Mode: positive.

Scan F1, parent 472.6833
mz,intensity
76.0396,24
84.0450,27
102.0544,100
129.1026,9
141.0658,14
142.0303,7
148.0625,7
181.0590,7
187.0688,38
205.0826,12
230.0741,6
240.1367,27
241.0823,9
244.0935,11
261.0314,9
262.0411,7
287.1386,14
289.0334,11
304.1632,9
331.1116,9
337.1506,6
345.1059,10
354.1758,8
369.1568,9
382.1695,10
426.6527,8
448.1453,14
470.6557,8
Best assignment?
Fragments with one fitting formula: 141.0658 C6H9N2O2+, 129.1026 C6H13N2O+, 102.0544 C4H8NO2+, 84.0450 C4H6NO+, 76.0396 C2H6NO2+. Commonly read as 84.0450 (glutamate or glutamine fragment), though other structures fit. Eluted at 2.3 min.

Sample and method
Organism or sample type: Homo sapiens
MS platform: maXis 4G
Preparation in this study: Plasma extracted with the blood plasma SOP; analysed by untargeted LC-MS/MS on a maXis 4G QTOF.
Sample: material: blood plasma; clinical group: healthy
Data set: Nobel twin study blood plasma
Tags: blood, serum, twins, NAFLD, Cirrhosis
